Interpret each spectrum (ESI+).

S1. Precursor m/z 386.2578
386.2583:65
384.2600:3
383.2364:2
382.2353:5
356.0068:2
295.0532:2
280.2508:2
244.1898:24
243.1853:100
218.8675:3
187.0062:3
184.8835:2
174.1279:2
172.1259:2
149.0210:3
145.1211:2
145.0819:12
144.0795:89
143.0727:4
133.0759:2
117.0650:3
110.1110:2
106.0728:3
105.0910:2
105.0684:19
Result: Tentative composition C26H32N3+. Elutes at 8.5 min.
Peaks: 105.0684 C8H9+ | 144.0795 C10H10N+ | 243.1853 C16H23N2+ | 386.2583 precursor

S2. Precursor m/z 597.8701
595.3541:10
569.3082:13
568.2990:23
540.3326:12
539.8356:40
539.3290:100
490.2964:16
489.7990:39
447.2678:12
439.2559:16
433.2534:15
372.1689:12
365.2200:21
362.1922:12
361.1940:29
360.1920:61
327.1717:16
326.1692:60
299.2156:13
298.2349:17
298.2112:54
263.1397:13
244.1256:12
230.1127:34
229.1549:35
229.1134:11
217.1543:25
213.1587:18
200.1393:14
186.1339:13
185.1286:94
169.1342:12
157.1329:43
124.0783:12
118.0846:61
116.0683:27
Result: Low-mass fragments fit 118.0846 C5H12NO2+, 116.0683 C5H10NO2+. Elutes at 7.0 min.

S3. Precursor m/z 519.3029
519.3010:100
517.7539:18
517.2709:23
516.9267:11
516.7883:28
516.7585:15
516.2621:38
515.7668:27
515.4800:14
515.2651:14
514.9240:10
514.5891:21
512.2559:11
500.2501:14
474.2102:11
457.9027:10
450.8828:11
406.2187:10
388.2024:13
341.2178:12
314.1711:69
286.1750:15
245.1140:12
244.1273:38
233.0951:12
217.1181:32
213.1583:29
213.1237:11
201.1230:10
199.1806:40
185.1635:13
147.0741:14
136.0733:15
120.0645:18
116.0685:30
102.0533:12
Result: Low-mass fragments fit 116.0685 C5H10NO2+, 102.0533 C4H8NO2+. Elutes at 4.3 min.

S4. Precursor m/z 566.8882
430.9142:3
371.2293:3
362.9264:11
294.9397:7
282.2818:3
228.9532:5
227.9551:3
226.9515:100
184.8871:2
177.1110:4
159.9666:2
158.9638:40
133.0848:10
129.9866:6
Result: Reads as salt cluster ion (C8O8F12Na5+). Elutes at 14.9 min.

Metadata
Source: Xenorhabdus
MS platform: impact
Preparation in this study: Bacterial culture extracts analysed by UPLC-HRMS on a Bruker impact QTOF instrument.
Dataset: Xenorhabdus Photorhabdus GoetheUni
Accession: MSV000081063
